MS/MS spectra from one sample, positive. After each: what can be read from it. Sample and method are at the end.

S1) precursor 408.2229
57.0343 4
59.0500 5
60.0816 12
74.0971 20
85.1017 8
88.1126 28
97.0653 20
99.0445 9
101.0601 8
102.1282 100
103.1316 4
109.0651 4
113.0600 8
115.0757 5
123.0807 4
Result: Best ion formula, uncertain: C18H34NO9+. The spectrum may be mixed. It comes off at 14.5 min. Energy setting: 30.
Assigned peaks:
- 57.0343 C3H5O+
- 59.0500 C3H7O+
- 85.1017 C6H13+
- 97.0653 C6H9O+
- 99.0445 C5H7O2+
- 101.0601 C5H9O2+
- 109.0651 C7H9O+
- 113.0600 C6H9O2+
- 115.0757 C6H11O2+
- 123.0807 C8H11O+

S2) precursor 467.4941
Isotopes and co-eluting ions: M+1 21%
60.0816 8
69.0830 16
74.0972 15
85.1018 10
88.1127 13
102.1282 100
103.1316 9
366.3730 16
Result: C30H63N2O+; most likely C30H59NO as [M+NH4]+. No structure assigned. It comes off at 14.5 min. Energy setting: 30.
Assigned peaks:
- 60.0816 C3H10N+
- 74.0972 C4H12N+
- 85.1018 C6H13+
- 88.1127 C5H14N+
- 102.1282 C6H16N+
- 366.3730 C24H48NO+

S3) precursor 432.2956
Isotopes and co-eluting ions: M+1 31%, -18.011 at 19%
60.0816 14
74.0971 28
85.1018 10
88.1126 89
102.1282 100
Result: Best ion formula, uncertain: C22H42NO7+. It comes off at 14.5 min. Energy setting: 30.
Assigned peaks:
- 85.1018 C6H13+

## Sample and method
Sample origin: Homo sapiens
Instrument: Thermo Q Exactive Orbitrap
Material: pancreatic cancer cells
Strain: MiaPaCa-2
Extract: methanol/MTBE/water lipid extraction (upper MTBE phase)
Run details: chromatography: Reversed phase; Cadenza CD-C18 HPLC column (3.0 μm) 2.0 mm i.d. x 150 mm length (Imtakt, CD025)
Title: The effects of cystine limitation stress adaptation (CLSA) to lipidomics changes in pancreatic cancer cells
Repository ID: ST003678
